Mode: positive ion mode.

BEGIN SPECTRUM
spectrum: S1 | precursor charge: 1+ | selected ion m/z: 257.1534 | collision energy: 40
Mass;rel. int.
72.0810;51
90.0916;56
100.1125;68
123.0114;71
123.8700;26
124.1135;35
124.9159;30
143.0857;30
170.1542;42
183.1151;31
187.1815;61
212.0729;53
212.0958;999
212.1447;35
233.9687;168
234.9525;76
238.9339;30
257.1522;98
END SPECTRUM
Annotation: Neutral losses: C2H7N to 212.0958. Low-mass fragments fit 100.1125 C6H14N+, 90.0916 C4H12NO+, 72.0810 C4H10N+. No confident formula. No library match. tR 1148 s.

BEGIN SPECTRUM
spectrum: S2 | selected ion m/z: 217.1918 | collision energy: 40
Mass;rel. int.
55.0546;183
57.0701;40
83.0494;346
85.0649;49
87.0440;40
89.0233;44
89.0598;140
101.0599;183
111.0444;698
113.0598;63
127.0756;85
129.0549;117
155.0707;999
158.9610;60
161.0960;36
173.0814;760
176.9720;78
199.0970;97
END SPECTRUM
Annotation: Best ion formula, uncertain: C11H25N2O2+. This ion alone may not settle the call. The spectrum may be mixed. tR 1146 s.

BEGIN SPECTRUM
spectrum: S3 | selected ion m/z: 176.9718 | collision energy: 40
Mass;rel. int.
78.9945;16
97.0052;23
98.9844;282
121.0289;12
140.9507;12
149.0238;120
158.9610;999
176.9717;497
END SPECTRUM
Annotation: [M+H]+ of CH6O6P2; a weak lead is Medronic acid, O=P(O)(O)CP(=O)(O)O or something close to it. Class: Organic phosphonic acids and derivatives. tR 1147 s.
Annotated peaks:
  158.9610 CH5O5P2+
  176.9717 precursor
Structure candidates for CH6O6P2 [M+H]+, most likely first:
  Medronic acid, O=P(O)(O)CP(=O)(O)O, p=0.48
  not listed, p=0.52

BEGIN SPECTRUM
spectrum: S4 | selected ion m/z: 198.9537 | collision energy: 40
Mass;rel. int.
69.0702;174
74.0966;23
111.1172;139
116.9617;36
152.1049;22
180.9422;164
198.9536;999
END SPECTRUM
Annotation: Ion formula CH6NaO6P2+; adduct and structure open. This ion alone may not settle the call. tR 1143 s.

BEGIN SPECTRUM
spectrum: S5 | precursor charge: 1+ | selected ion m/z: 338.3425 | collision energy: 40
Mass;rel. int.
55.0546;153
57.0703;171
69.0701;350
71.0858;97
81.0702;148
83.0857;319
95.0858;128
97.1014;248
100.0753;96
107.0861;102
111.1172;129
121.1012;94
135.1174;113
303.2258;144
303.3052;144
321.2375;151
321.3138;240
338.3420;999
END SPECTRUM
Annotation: Likely the lipid FA 22:1 amide (C22H43NO, [M+H]+). tR 1145 s.
Annotated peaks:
  55.0546 C4H7+
  57.0703 C4H9+
  69.0701 C5H9+
  71.0858 C5H11+
  81.0702 C6H9+
  83.0857 C6H11+
  95.0858 C7H11+
  97.1014 C7H13+
  100.0753 C5H10NO+
  107.0861 C8H11+
  111.1172 C8H15+
  121.1012 C9H13+
  135.1174 C10H15+
  303.3052 C22H39+
  338.3420 precursor

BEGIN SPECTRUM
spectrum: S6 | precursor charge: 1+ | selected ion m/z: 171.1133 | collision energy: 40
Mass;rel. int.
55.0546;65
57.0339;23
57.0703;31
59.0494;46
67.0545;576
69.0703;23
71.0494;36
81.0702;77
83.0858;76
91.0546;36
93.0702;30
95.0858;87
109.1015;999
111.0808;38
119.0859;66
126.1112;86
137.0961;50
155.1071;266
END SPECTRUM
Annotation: Ion formula C8H15N2O2+; adduct and structure open. tR 1147 s.

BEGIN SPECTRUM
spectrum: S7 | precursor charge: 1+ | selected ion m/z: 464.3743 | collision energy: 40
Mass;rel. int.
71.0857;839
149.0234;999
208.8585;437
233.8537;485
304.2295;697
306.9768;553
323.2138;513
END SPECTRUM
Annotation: [M+NH4]+ of C28H46O4; a weak lead is Didecyl phthalate, CCCCCCCCCCOC(=O)c1ccccc1C(=O)OCCCCCCCCCC or something close to it. tR 1147 s.

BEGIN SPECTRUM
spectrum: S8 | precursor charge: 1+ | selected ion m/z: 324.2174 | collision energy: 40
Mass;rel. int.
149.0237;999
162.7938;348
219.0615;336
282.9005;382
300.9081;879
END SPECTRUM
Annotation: Best ion formula, uncertain: C18H30NO4+. Some main peaks are unassigned, so the spectrum may be mixed. tR 1145 s.

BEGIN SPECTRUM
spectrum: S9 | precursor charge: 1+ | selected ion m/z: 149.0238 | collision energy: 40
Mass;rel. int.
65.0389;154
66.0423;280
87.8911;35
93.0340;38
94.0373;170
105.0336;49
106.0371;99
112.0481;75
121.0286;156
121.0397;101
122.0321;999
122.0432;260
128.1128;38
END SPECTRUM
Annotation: Best ion formula, uncertain: C8H5O3+. Some main peaks are unassigned, so the spectrum may be mixed. tR 1144 s.

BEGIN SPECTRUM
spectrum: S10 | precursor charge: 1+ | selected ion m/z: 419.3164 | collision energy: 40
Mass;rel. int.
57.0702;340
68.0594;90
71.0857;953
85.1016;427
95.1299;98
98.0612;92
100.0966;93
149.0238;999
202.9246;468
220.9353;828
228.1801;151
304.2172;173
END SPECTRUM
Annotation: C26H43O4+; most likely C26H42O4 as [M+H]+. No structure assigned. The call may need more than this one scan. tR 1145 s.
Annotated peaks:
  57.0702 C4H9+
  71.0857 C5H11+
  85.1016 C6H13+
  149.0238 C8H5O3+

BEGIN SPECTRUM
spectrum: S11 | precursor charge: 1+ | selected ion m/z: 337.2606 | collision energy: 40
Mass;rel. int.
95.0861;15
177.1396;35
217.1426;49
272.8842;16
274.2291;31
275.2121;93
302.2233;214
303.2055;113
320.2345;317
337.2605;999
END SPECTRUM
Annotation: Best ion formula, uncertain: C18H33N4O2+. tR 1146 s.
Annotated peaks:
  95.0861 C7H11+
  177.1396 C11H17N2+
  274.2291 C17H28N3+
  275.2121 C17H27N2O+
  302.2233 C18H28N3O+
  320.2345 C18H30N3O2+
  337.2605 precursor

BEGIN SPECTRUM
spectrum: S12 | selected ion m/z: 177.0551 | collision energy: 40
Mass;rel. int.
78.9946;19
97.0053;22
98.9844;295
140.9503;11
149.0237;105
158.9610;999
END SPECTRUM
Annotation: Likely calcium adduct ion: CaC4H13N2O3+. The spectrum may be mixed. tR 1144 s.

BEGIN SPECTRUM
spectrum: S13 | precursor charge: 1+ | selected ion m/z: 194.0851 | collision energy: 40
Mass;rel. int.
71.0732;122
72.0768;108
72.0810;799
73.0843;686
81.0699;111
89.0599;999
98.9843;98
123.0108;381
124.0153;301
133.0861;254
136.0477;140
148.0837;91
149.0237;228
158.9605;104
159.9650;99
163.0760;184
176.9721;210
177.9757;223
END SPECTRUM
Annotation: Best ion formula, uncertain: C7H16NO3S+. tR 1145 s.
Annotated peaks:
  72.0810 C4H10N+
  81.0699 C6H9+
  89.0599 C4H9O2+
  123.0108 C3H7O3S+
  133.0861 C6H13O3+

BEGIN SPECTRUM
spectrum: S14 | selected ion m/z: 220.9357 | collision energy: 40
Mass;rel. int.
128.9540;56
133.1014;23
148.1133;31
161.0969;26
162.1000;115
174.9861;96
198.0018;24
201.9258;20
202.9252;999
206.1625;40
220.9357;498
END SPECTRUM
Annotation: Reads as inorganic or metal-containing ion. tR 1144 s.

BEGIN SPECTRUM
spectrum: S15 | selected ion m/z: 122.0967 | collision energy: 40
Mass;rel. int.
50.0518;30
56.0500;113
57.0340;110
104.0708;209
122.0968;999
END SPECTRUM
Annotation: Ion formula C8H12N+; adduct and structure open. The spectrum may be mixed. tR 1148 s.

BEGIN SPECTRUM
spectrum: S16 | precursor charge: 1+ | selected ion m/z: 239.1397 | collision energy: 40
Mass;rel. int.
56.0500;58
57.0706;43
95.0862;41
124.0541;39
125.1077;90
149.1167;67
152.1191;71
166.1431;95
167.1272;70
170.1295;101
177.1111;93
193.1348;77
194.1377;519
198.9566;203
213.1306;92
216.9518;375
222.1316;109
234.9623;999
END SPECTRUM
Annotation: Best ion formula, uncertain: C12H19N2O3+. The call may need more than this one scan. Some main peaks are unassigned, so the spectrum may be mixed. tR 1146 s.

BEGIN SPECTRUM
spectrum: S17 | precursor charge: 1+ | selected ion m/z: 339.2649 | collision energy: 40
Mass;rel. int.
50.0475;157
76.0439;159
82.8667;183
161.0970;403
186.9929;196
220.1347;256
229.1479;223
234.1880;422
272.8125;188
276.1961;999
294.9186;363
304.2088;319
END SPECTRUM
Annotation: Best ion formula, uncertain: C19H35N2O3+. Some main peaks are unassigned, so the spectrum may be mixed. tR 1144 s.

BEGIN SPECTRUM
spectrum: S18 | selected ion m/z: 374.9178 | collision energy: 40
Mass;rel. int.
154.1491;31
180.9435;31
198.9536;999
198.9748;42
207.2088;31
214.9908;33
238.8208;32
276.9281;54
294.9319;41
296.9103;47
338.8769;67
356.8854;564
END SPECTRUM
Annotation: Reads as inorganic or metal-containing ion. tR 1147 s.

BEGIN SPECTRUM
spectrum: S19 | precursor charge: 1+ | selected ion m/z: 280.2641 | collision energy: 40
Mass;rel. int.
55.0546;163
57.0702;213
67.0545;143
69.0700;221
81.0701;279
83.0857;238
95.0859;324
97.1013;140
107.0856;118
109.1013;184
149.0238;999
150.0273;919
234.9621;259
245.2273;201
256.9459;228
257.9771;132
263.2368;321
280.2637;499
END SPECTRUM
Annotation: Ion formula C18H34NO+; adduct and structure open. tR 1145 s.
Annotated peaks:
  55.0546 C4H7+
  57.0702 C4H9+
  67.0545 C5H7+
  69.0700 C5H9+
  81.0701 C6H9+
  83.0857 C6H11+
  95.0859 C7H11+
  97.1013 C7H13+
  107.0856 C8H11+
  109.1013 C8H13+
  245.2273 C18H29+
  263.2368 C18H31O+
  280.2637 precursor

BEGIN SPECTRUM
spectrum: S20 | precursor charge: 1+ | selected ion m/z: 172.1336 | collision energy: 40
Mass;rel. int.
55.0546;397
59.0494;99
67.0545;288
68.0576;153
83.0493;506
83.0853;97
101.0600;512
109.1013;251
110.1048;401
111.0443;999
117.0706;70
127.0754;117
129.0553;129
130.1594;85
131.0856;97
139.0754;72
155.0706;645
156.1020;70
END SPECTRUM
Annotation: Ion formula C9H18NO2+; adduct and structure open. Some main peaks are unassigned, so the spectrum may be mixed. tR 1143 s.

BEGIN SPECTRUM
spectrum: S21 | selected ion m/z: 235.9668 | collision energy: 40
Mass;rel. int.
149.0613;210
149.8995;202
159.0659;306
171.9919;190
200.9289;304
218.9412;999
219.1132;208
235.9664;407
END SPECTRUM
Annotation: Reads as inorganic or metal-containing ion. tR 1143 s.

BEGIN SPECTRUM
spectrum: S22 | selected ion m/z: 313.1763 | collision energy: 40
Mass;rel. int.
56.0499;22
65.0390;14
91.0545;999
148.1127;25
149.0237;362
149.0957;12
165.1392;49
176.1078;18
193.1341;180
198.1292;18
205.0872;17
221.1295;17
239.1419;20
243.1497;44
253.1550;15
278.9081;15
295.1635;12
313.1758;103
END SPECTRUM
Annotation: Formula candidates: C15H25N2O5+, score 0.93. The first would be C15H24N2O5 as [M+H]+. Under C15H25N2O5+: peaks explained: 193.1341 C11H17N2O+, 165.1392 C10H17N2+, 149.0237 C8H5O3+, 91.0545 C7H7+. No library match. The spectrum may be mixed. tR 1145 s.

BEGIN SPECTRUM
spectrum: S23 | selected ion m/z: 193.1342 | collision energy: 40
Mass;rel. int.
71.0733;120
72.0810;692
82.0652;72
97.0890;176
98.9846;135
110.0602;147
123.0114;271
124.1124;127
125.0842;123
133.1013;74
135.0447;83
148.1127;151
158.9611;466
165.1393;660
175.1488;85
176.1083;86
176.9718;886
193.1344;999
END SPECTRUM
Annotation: Ion formula C11H17N2O+; adduct and structure open. tR 1148 s.
Annotated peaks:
  72.0810 C4H10N+
  82.0652 C5H8N+
  110.0602 C6H8NO+
  124.1124 C8H14N+
  133.1013 C10H13+
  148.1127 C10H14N+
  165.1393 C10H17N2+
  176.1083 C11H14NO+
  193.1344 precursor

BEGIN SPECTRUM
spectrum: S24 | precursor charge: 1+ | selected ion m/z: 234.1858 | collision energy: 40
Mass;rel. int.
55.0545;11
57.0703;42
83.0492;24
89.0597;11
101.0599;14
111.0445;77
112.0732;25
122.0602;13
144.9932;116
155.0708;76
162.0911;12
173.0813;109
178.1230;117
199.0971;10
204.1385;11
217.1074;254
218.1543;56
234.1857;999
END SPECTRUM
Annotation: Best ion formula, uncertain: C15H24NO+. The spectrum may be mixed. tR 1144 s.

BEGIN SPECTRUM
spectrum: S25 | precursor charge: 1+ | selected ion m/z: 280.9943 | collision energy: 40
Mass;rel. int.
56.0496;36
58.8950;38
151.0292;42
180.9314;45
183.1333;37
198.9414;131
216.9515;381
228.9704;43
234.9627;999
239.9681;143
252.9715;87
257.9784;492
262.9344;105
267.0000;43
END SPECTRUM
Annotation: Reads as inorganic or metal-containing ion. tR 1144 s.

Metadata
MS platform: Thermo Q Exactive HF-X Orbitrap
Study design: Mice were infected intraperitoneally with Escherichia coli and serum was collected 48 hours later to study changes in microbial metabolites. Infected mice are compared with uninfected controls by non-targeted metabolomics.
Method: positive ion data-dependent MS/MS
Run type: pooled QC
Sample: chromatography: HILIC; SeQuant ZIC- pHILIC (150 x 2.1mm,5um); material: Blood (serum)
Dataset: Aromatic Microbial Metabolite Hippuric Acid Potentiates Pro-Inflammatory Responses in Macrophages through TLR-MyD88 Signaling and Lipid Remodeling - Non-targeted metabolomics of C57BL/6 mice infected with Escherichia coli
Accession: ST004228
